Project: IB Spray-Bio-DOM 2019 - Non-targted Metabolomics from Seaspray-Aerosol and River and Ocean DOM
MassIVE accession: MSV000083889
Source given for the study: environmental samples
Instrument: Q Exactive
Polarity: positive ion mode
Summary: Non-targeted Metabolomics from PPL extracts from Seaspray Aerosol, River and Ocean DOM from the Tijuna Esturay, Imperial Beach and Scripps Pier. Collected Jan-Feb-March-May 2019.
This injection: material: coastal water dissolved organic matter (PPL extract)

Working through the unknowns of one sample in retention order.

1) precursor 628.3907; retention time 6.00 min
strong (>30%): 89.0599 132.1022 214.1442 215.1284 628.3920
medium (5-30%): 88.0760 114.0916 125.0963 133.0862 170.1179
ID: Small ions: 170.1179 C9H16NO2+, 132.1022 C6H14NO2+, 125.0963 C8H13O+, 114.0916 C6H12NO+, 89.0599 C4H9O2+, 88.0760 C4H10NO+. Possible markers: 89.0599 (polyethylene glycol unit).

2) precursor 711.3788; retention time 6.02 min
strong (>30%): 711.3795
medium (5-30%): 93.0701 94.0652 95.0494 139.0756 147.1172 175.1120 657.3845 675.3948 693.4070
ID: Ion C31H60NaO16+, likely [M+Na]+ of C31H60O16; structure open. This ion alone may not settle the call. Estimated probability 0.83.
Peaks:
  93.0701 C7H9+
  95.0494 C6H7O+
  139.0756 C8H11O2+
  147.1172 C11H15+
  175.1120 C12H15O+
  711.3795 C31H60NaO16+ (precursor)

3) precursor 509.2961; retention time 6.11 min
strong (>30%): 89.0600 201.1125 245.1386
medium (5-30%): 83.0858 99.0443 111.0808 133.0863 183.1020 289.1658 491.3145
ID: Ion C24H45O11+, likely [M+H]+ of C24H44O11; structure open. Estimated probability 0.72.
Peaks:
  83.0858 C6H11+
  89.0600 C4H9O2+
  99.0443 C5H7O2+
  111.0808 C7H11O+
  183.1020 C10H15O3+
  201.1125 C10H17O4+
  245.1386 C12H21O5+
  289.1658 C14H25O6+

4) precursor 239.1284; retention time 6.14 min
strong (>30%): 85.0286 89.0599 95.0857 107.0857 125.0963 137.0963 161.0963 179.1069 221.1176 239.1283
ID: Ion C13H19O4+, likely [M+H]+ of C13H18O4; structure open. A better scan would help confirm this. Estimated probability 0.89.
Peaks:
  85.0286 C4H5O2+
  89.0599 C4H9O2+
  95.0857 C7H11+
  107.0857 C8H11+
  125.0963 C8H13O+
  137.0963 C9H13O+
  161.0963 C11H13O+ (C2H6O3 lost)
  179.1069 C11H15O2+ (C2H4O2 lost)
  221.1176 C13H17O3+ (H2O lost)
  239.1283 C13H19O4+ (precursor)

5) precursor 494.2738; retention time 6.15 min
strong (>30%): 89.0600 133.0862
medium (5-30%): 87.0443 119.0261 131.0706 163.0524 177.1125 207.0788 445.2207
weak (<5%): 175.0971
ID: Small ions: 131.0706 C6H11O3+, 89.0600 C4H9O2+, 87.0443 C4H7O2+. Possible markers: 89.0600 (polyethylene glycol unit).

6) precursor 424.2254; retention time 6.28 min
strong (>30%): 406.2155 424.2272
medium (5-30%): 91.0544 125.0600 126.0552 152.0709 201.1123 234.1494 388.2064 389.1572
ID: Ion C23H35ClNO4+, likely [M+H]+ of C23H34ClNO4; structure open. Estimated probability 0.87.
Peaks:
  91.0544 C7H7+
  125.0600 C7H9O2+
  126.0552 C6H8NO2+
  152.0709 C8H10NO2+
  201.1123 C10H17O4+
  234.1494 C14H20NO2+
  406.2155 C23H33ClNO3+ (H2O lost)
  424.2272 C23H35ClNO4+ (precursor)

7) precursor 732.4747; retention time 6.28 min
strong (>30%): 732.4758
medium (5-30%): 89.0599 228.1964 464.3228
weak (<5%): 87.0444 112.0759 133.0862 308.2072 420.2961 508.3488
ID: Small ions: 112.0759 C6H10NO+, 89.0599 C4H9O2+, 87.0444 C4H7O2+. Possible markers: 89.0599 (polyethylene glycol unit).

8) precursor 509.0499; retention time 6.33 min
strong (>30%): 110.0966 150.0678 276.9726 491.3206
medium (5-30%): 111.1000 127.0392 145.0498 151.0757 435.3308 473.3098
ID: Small ions: 151.0757 C9H11O2+, 145.0498 C6H9O4+, 127.0392 C6H7O3+, 110.0966 C7H12N+.

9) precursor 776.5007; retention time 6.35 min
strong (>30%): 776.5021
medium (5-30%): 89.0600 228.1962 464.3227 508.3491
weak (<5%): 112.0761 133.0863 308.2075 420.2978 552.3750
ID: Small ions: 112.0761 C6H10NO+, 89.0600 C4H9O2+. Possible markers: 89.0600 (polyethylene glycol unit).

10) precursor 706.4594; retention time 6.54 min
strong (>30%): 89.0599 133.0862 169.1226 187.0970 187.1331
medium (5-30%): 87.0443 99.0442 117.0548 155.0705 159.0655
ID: Ion C32H68NO15+, likely [M+NH4]+ of C32H64O15; structure open. Likely class: Fatty Acyls. Estimated probability 0.87.
Ranked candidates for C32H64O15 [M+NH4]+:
  O=C(CCCCCCCO)OCCOCCOCCOCCOCCOCCOCCOCCOCCOCCOCCOCCO (in silico), p=19%
  other, p=81%
Peaks:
  87.0443 C4H7O2+
  89.0599 C4H9O2+
  99.0442 C5H7O2+
  117.0548 C5H9O3+
  155.0705 C8H11O3+
  159.0655 C7H11O4+
  169.1226 C10H17O2+
  187.0970 C9H15O4+
  187.1331 C10H19O3+

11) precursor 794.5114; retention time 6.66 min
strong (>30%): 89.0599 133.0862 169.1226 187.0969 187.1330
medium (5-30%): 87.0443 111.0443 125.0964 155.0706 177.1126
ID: Small ions: 169.1226 C10H17O2+, 155.0706 C8H11O3+, 125.0964 C8H13O+, 111.0443 C6H7O2+, 89.0599 C4H9O2+, 87.0443 C4H7O2+. Possible markers: 89.0599 (polyethylene glycol unit).

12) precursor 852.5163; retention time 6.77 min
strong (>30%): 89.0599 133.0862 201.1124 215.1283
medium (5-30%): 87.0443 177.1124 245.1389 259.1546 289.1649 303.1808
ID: Tentative composition C38H78NO19+. Estimated probability 0.55.
Peaks:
  87.0443 C4H7O2+
  89.0599 C4H9O2+
  177.1124 C8H17O4+
  201.1124 C10H17O4+
  215.1283 C11H19O4+
  245.1389 C12H21O5+
  259.1546 C13H23O5+
  289.1649 C14H25O6+
  303.1808 C15H27O6+

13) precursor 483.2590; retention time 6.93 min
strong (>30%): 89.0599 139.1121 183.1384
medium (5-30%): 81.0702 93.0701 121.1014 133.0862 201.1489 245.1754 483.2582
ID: Ranked ion formulas (unconfirmed): C25H39O9+ 0.85. Under C25H39O9+: fragment formulas: 245.1754 C13H25O4+, 201.1489 C11H21O3+, 183.1384 C11H19O2+, 139.1121 C9H15O+, 121.1014 C9H13+, 93.0701 C7H9+, 89.0599 C4H9O2+, 81.0702 C6H9+.

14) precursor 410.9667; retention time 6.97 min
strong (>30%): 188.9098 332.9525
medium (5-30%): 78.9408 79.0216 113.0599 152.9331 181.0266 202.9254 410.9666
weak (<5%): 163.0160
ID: Reads as inorganic or metal-containing ion. Estimated probability 0.80.

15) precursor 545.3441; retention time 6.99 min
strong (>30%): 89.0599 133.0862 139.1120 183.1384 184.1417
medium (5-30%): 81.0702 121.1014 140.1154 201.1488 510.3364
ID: Small ions: 139.1120 C9H15O+, 121.1014 C9H13+, 89.0599 C4H9O2+, 81.0702 C6H9+. Possible markers: 89.0599 (polyethylene glycol unit).

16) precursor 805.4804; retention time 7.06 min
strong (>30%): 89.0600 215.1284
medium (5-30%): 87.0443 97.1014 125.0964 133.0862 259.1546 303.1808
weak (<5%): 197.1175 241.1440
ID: Tentative composition C37H73O18+. Estimated probability 0.72.
Peaks:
  87.0443 C4H7O2+
  89.0600 C4H9O2+
  97.1014 C7H13+
  125.0964 C8H13O+
  197.1175 C11H17O3+
  215.1284 C11H19O4+
  241.1440 C13H21O4+
  259.1546 C13H23O5+
  303.1808 C15H27O6+

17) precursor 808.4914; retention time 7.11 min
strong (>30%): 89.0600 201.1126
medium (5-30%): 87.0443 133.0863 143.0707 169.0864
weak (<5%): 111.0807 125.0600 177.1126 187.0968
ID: Ion C36H74NO18+, likely [M+NH4]+ of C36H70O18; structure open. Estimated probability 0.84.
Ranked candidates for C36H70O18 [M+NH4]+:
  O=C(O)CCCCCCC(=O)OCCOCCOCCOCCOCCOCCOCCOCCOCCOCCOCCOCCOCCOCCO (in silico), p=15%
  O=C(CCCCCCC(=O)OCCOCCOCCOCCOCCOCCOCCO)OCCOCCOCCOCCOCCOCCOCCO (in silico), p=5%
  other, p=80%
Peaks:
  87.0443 C4H7O2+
  89.0600 C4H9O2+
  125.0600 C7H9O2+
  143.0707 C7H11O3+
  169.0864 C9H13O3+
  177.1126 C8H17O4+
  201.1126 C10H17O4+

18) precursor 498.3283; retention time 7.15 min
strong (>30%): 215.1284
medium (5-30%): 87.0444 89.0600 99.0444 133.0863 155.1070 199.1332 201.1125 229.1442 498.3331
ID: Tentative composition C23H48NO10+. This ion alone may not settle the call. Estimated probability 0.67.
Peaks:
  87.0444 C4H7O2+
  89.0600 C4H9O2+
  99.0444 C5H7O2+
  155.1070 C9H15O2+
  199.1332 C11H19O3+
  201.1125 C10H17O4+
  215.1284 C11H19O4+
  229.1442 C12H21O4+
  498.3331 C23H48NO10+ (precursor)

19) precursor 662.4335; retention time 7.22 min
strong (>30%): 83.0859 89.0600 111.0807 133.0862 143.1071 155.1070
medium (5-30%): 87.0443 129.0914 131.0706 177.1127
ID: Tentative composition C30H64NO14+. The call may need more than this one scan. Estimated probability 0.57.
Ranked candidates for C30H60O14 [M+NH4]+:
  C=CCOCCOCCOCCOCCOCCOCCOCCOCCOCCOCCOCCOCCOCCOC, p=10%
  other, p=90%
Peaks:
  83.0859 C6H11+
  87.0443 C4H7O2+
  89.0600 C4H9O2+
  111.0807 C7H11O+
  129.0914 C7H13O2+
  131.0706 C6H11O3+
  143.1071 C8H15O2+
  155.1070 C9H15O2+
  177.1127 C8H17O4+

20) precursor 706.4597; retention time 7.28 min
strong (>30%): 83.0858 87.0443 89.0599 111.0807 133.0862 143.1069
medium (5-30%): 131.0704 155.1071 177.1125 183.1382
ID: Ranked ion formulas (unconfirmed): C32H68NO15+ 0.43. Small ions: 155.1071 C9H15O2+, 143.1069 C8H15O2+, 131.0704 C6H11O3+, 111.0807 C7H11O+, 89.0599 C4H9O2+, 87.0443 C4H7O2+, 83.0858 C6H11+. Possible markers: 89.0599 (polyethylene glycol unit).

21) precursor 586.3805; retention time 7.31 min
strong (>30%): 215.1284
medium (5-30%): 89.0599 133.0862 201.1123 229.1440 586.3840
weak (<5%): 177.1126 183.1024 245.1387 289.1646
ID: Ion C27H56NO12+, likely [M+NH4]+ of C27H52O12; structure open. Estimated probability 0.86.
Peaks:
  89.0599 C4H9O2+
  201.1123 C10H17O4+
  215.1284 C11H19O4+
  229.1440 C12H21O4+
  586.3840 C27H56NO12+ (precursor)

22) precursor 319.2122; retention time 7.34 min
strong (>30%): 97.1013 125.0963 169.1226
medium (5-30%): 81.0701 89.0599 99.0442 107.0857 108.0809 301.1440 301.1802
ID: Ion C16H31O6+, likely [M+H]+ of C16H30O6; structure open. Likely class: Fatty Acyls. A better scan would help confirm this. Estimated probability 0.89.
Ranked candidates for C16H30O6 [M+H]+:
  bis(3-hydroxy-2,2-dimethylpropyl) hexanedioate, CC(C)(CO)COC(=O)CCCCC(=O)OCC(C)(C)CO, p=17%
  bis(5-hydroxypentyl) hexanedioate, O=C(CCCCC(=O)OCCCCCO)OCCCCCO, p=4%
  other, p=79%
Peaks:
  81.0701 C6H9+
  89.0599 C4H9O2+
  97.1013 C7H13+
  99.0442 C5H7O2+
  107.0857 C8H11+
  125.0963 C8H13O+
  169.1226 C10H17O2+

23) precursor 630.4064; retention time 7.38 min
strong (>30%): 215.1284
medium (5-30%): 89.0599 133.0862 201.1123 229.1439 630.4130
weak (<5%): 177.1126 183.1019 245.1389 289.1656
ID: Tentative composition C29H60NO13+. The call may need more than this one scan. Estimated probability 0.73.
Peaks:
  89.0599 C4H9O2+
  177.1126 C8H17O4+
  201.1123 C10H17O4+
  215.1284 C11H19O4+
  229.1439 C12H21O4+
  630.4130 C29H60NO13+ (precursor)

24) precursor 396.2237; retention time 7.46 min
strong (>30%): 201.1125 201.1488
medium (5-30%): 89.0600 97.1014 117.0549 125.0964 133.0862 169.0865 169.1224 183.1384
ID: Ranked ion formulas (unconfirmed): C17H34NO9+ 0.80. Top candidate: [M+NH4]+ of C17H30O9. Under C17H34NO9+: main product ions: 201.1488 C11H21O3+, 201.1125 C10H17O4+, 183.1384 C11H19O2+, 169.1224 C10H17O2+, 169.0865 C9H13O3+, 125.0964 C8H13O+, 117.0549 C5H9O3+, 97.1014 C7H13+, 89.0600 C4H9O2+.

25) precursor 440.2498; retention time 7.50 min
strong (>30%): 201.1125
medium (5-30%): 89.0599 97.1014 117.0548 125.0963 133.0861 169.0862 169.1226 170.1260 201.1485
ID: Ranked ion formulas (unconfirmed): C19H38NO10+ 0.73. Top candidate: [M+NH4]+ of C19H34O10. Under C19H38NO10+: peaks explained: 201.1485 C11H21O3+, 201.1125 C10H17O4+, 169.1226 C10H17O2+, 169.0862 C9H13O3+, 125.0963 C8H13O+, 117.0548 C5H9O3+, 97.1014 C7H13+, 89.0599 C4H9O2+.

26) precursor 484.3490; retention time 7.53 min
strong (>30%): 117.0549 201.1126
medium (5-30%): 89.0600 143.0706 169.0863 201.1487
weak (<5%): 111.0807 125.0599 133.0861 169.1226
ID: Ranked ion formulas (unconfirmed): C23H50NO9+ 0.66. Top candidate: [M+NH4]+ of C23H46O9. Under C23H50NO9+: peaks explained: 201.1487 C11H21O3+, 201.1126 C10H17O4+, 169.1226 C10H17O2+, 169.0863 C9H13O3+, 143.0706 C7H11O3+, 125.0599 C7H9O2+, 117.0549 C5H9O3+, 111.0807 C7H11O+, 89.0600 C4H9O2+.

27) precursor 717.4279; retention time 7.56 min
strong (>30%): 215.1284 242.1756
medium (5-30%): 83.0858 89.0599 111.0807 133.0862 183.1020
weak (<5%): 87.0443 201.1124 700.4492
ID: Ion C33H65O16+, likely [M+H]+ of C33H64O16; structure open. A better scan would help confirm this. Estimated probability 0.89.
Ranked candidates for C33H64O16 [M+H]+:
  O=C(O)CCCCCCCC(=O)OCCOCCOCCOCCOCCOCCOCCOCCOCCOCCOCCOCCO (in silico), p=7%
  O=C(CCCCCCCC(=O)OCCOCCOCCOCCOCCOCCO)OCCOCCOCCOCCOCCOCCO (in silico), p=3%
  other, p=90%
Peaks:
  83.0858 C6H11+
  89.0599 C4H9O2+
  111.0807 C7H11O+
  183.1020 C10H15O3+
  201.1124 C10H17O4+
  215.1284 C11H19O4+

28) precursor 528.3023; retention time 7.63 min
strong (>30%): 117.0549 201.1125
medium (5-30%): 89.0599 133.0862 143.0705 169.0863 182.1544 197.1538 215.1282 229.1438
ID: Ranked ion formulas (unconfirmed): C23H46NO12+ 0.88. Top candidate: [M+NH4]+ of C23H42O12. Under C23H46NO12+: fragments: 229.1438 C12H21O4+, 215.1282 C11H19O4+, 201.1125 C10H17O4+, 197.1538 C12H21O2+, 182.1544 C11H20NO+, 169.0863 C9H13O3+, 143.0705 C7H11O3+, 117.0549 C5H9O3+, 89.0599 C4H9O2+.

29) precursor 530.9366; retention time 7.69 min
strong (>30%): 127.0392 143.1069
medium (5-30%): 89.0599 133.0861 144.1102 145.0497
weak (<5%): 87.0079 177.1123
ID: Small ions: 145.0497 C6H9O4+, 143.1069 C8H15O2+, 127.0392 C6H7O3+, 89.0599 C4H9O2+.

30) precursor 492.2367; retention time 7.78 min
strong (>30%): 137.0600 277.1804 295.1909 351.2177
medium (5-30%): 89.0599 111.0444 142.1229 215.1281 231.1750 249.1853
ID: Ranked ion formulas (unconfirmed): C22H39NO9P+ 0.39. Losses from the precursor: C2H8NO4P to 351.2177. Small ions: 142.1229 C8H16NO+, 137.0600 C8H9O2+, 111.0444 C6H7O2+, 89.0599 C4H9O2+. Possible markers: 89.0599 (polyethylene glycol unit).

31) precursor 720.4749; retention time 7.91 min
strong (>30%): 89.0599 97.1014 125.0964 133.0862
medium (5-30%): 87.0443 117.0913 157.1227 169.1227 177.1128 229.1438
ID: Ion C33H70NO15+, likely [M+NH4]+ of C33H66O15; structure open. A better scan would help confirm this. Estimated probability 0.87.
Peaks:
  87.0443 C4H7O2+
  89.0599 C4H9O2+
  97.1014 C7H13+
  117.0913 C6H13O2+
  125.0964 C8H13O+
  157.1227 C9H17O2+
  169.1227 C10H17O2+
  177.1128 C8H17O4+
  229.1438 C12H21O4+

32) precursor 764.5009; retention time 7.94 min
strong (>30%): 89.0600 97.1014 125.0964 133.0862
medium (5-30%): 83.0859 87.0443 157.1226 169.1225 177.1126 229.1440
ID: Ion C35H74NO16+, likely [M+NH4]+ of C35H70O16; structure open. A better scan would help confirm this. Estimated probability 0.71.
Peaks:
  83.0859 C6H11+
  87.0443 C4H7O2+
  89.0600 C4H9O2+
  97.1014 C7H13+
  125.0964 C8H13O+
  157.1226 C9H17O2+
  169.1225 C10H17O2+
  177.1126 C8H17O4+
  229.1440 C12H21O4+

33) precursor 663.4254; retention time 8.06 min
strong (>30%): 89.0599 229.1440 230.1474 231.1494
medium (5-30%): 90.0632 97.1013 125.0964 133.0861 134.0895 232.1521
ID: Small ions: 125.0964 C8H13O+, 97.1013 C7H13+, 89.0599 C4H9O2+. Possible markers: 89.0599 (polyethylene glycol unit).

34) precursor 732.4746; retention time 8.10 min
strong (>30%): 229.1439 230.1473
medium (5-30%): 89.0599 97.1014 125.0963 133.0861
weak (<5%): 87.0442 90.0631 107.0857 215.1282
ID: Small ions: 125.0963 C8H13O+, 97.1014 C7H13+, 89.0599 C4H9O2+. Possible markers: 89.0599 (polyethylene glycol unit).
